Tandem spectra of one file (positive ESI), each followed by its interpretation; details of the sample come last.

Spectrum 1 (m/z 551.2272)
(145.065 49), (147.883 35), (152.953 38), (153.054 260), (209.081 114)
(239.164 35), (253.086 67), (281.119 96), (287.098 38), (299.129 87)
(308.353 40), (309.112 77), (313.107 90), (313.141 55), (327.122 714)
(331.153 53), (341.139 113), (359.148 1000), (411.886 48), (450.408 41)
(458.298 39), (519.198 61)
Tentative composition C31H35O9+. Estimated probability 0.51. Retention time: 319 s.
Assigned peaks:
  145.065: C10H9O+
  153.054: C8H9O3+
  209.081: C11H13O4+
  253.086: C16H13O3+
  281.119: C18H17O3+
  299.129: C18H19O4+
  309.112: C19H17O4+
  313.107: C18H17O5+
  327.122: C19H19O5+
  331.153: C19H23O5+
  341.139: C20H21O5+
  359.148: C20H23O6+

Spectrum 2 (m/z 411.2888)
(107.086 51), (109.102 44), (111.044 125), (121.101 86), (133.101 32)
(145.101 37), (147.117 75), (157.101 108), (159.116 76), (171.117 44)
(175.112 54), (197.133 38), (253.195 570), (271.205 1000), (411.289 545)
Ion C27H39O3+, likely [M+H]+ of C27H38O3; structure open. Likely class: Steroids and steroid derivatives. Estimated probability 0.84. Retention time: 274 s.
Assigned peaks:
  107.086: C8H11+
  109.102: C8H13+
  111.044: C6H7O2+
  121.101: C9H13+
  147.117: C11H15+
  157.101: C12H13+
  159.116: C12H15+
  171.117: C13H15+
  175.112: C12H15O+
  253.195: C19H25+
  271.205: C19H27O+
  411.289: C27H39O3+ precursor
Ranked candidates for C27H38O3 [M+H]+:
  C=C1C=CC2(OC1)OC1CC3C4CC=C5CC(O)CCC5(C)C4CCC3(C)C1C2C (in silico), p=0.19
  something else, p=0.81

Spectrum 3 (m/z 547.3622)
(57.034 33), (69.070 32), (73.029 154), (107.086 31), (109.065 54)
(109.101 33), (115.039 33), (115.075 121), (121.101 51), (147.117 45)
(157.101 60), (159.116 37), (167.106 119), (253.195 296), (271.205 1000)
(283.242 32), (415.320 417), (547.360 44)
Ion C32H51O7+, likely [M+H]+ of C32H50O7; structure open. Likely class: Steroids and steroid derivatives. Estimated probability 0.89. Retention time: 306 s.
Assigned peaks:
  73.029: C3H5O2+
  109.065: C7H9O+
  115.075: C6H11O2+
  121.101: C9H13+
  147.117: C11H15+
  157.101: C12H13+
  167.106: C10H15O2+
  253.195: C19H25+
  271.205: C19H27O+
  415.320: C27H43O3+
  547.360: C32H51O7+ precursor
Ranked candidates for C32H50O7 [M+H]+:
  CC1CCC2(OC1)OC1CC3C4CC=C5CC(OC6OCC(O)C(O)C6O)CCC5(C)C4CCC3(C)C1C2C, p=0.30
  CC1CCC2(OC1)OC1CC3C4CC=C5CC(OC6OC(CO)C(O)C6O)CCC5(C)C4CCC3(C)C1C2C, p=0.05
  something else, p=0.65

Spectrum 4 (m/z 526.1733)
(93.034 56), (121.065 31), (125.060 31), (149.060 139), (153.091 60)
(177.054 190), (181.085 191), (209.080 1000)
By mass alone: 93.034 C6H5O+. Candidate ion formulas, none certain: C27H28NO10+ (score 0.13, explains 94%). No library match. Retention time: 254 s.

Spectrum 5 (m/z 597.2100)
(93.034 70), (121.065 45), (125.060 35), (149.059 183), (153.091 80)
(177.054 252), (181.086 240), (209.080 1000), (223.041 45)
Tentative composition C30H38KO10+. This ion alone may not settle the call. Estimated probability 0.74. Retention time: 246 s.
Assigned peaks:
  93.034: C6H5O+
  121.065: C8H9O+
  149.059: C9H9O2+
  153.091: C9H13O2+
  177.054: C10H9O3+
  181.086: C10H13O3+
  209.080: C11H13O4+

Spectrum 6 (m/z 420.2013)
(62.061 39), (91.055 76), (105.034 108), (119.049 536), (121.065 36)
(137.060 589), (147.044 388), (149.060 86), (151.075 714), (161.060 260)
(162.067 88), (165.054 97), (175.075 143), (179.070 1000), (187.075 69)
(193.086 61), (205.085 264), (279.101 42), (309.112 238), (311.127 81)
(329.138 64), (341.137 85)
Tentative composition C22H30NO7+. Estimated probability 0.81. Retention time: 125 s.
Assigned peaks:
  91.055: C7H7+
  105.034: C7H5O+
  119.049: C8H7O+
  137.060: C8H9O2+
  147.044: C9H7O2+
  149.060: C9H9O2+
  151.075: C9H11O2+
  161.060: C10H9O2+
  165.054: C9H9O3+
  175.075: C11H11O2+
  179.070: C10H11O3+
  187.075: C12H11O2+
  193.086: C11H13O3+
  205.085: C12H13O3+
  309.112: C19H17O4+
  311.127: C19H19O4+
  329.138: C19H21O5+ (C3H9NO2 lost)
  341.137: C20H21O5+ (C2H9NO2 lost)

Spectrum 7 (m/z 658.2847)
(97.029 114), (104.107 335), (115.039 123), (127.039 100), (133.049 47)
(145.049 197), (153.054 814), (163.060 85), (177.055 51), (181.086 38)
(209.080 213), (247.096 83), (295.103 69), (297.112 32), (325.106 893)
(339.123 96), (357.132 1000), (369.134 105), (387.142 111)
Tentative composition C34H44NO12+. Estimated probability 0.84. Retention time: 268 s.
Assigned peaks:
  97.029: C5H5O2+
  115.039: C5H7O3+
  127.039: C6H7O3+
  133.049: C5H9O4+
  145.049: C6H9O4+
  153.054: C8H9O3+
  163.060: C6H11O5+
  177.055: C10H9O3+
  209.080: C11H13O4+
  247.096: C14H15O4+
  295.103: C11H19O9+
  325.106: C19H17O5+
  339.123: C20H19O5+
  357.132: C20H21O6+
  369.134: C21H21O6+

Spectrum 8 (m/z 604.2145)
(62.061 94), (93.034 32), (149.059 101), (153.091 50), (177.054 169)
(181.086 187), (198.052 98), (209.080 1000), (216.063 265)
Tentative composition C29H38N3O7S2+. Estimated probability 0.76. Retention time: 242 s.
Assigned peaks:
  62.061: C2H8NO+
  149.059: C9H9O2+
  153.091: C9H13O2+
  177.054: C10H9O3+
  181.086: C10H13O3+
  209.080: C11H13O4+
Ranked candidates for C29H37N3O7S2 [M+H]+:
  COCc1c(OC)cc(C(=O)N(CCCc2ccccc2)Cc2nc(C(=O)CS(=O)(=O)N(C)C)c(C)s2)cc1OC, p=0.35
  something else, p=0.65

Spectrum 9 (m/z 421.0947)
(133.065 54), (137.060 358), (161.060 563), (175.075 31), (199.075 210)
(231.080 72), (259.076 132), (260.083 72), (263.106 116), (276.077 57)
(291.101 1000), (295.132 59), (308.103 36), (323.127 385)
Tentative composition C20H21O8S+. Estimated probability 0.61. Retention time: 317 s.
Assigned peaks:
  133.065: C9H9O+
  137.060: C8H9O2+
  161.060: C10H9O2+
  199.075: C13H11O2+
  231.080: C17H11O+
  259.076: C18H11O2+
  263.106: C18H15O2+
  291.101: C19H15O3+
  295.132: C19H19O3+
  323.127: C20H19O4+ (H2O4S lost)

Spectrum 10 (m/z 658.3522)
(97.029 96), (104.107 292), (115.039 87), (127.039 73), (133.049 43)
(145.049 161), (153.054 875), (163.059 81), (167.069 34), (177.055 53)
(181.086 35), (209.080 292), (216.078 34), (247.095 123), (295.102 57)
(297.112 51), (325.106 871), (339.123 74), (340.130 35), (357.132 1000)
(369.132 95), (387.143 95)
By mass alone: 127.039 C6H7O3+, 115.039 C5H7O3+, 104.107 C5H14NO+, 97.029 C5H5O2+. Possible markers: 104.107 (choline). Formula: undetermined. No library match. Retention time: 269 s.

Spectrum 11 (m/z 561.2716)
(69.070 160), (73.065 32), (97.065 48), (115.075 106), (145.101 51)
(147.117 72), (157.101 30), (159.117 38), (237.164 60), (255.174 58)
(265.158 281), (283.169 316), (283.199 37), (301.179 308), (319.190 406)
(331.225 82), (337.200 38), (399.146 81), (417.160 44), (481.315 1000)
Mass differences fit SO3 to 481.315. By mass alone: 147.117 C11H15+, 145.101 C11H13+, 69.070 C5H9+. Candidate ion formulas, none certain: C27H45O10S+ (score 0.45, explains 97%). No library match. Retention time: 259 s.

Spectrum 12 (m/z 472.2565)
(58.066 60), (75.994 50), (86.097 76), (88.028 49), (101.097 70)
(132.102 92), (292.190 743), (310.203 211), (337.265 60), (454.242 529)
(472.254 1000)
Ion C23H38NO9+, likely [M+H]+ of C23H37NO9; structure open. Estimated probability 0.74. Retention time: 116 s.
Assigned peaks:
  58.066: C3H8N+
  86.097: C5H12N+
  101.097: C6H13O+
  132.102: C6H14NO2+
  292.190: C17H26NO3+
  310.203: C17H28NO4+
  454.242: C23H36NO8+ (H2O lost)
  472.254: C23H38NO9+ precursor

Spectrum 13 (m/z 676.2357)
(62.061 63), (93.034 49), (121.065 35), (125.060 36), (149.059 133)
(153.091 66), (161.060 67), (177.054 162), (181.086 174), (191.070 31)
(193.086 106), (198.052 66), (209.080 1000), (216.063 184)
Tentative composition C34H39NNaO12+. This ion alone may not settle the call. Estimated probability 0.53. Retention time: 259 s.
Assigned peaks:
  62.061: C2H8NO+
  93.034: C6H5O+
  149.059: C9H9O2+
  153.091: C9H13O2+
  161.060: C10H9O2+
  177.054: C10H9O3+
  181.086: C10H13O3+
  193.086: C11H13O3+
  198.052: C10H9NNaO2+
  209.080: C11H13O4+
  216.063: C10H11NNaO3+

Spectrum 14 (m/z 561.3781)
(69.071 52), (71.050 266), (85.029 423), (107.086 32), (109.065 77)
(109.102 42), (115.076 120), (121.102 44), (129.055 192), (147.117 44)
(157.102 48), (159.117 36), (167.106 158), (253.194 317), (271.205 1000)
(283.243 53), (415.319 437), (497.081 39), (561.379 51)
Ion C33H53O7+, likely [M+H]+ of C33H52O7; structure open. Likely class: Steroids and steroid derivatives. Estimated probability 0.89. Retention time: 314 s.
Assigned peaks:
  69.071: C5H9+
  71.050: C4H7O+
  85.029: C4H5O2+
  109.065: C7H9O+
  109.102: C8H13+
  115.076: C6H11O2+
  121.102: C9H13+
  129.055: C6H9O3+
  147.117: C11H15+
  157.102: C12H13+
  167.106: C10H15O2+
  253.194: C19H25+
  271.205: C19H27O+
  283.243: C21H31+
  415.319: C27H43O3+
  561.379: C33H53O7+ precursor

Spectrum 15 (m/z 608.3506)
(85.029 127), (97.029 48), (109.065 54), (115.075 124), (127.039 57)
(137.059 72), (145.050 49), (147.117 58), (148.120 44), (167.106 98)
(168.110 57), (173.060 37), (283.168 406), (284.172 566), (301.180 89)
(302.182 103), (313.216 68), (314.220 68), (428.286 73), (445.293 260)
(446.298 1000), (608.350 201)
The ion is C33H51O10+. What was isolated is the M+1 isotope of that ion. Retention time: 316 s.

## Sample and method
Organism or sample type: Clivia miniata
MS platform: Orbitrap Fusion
Run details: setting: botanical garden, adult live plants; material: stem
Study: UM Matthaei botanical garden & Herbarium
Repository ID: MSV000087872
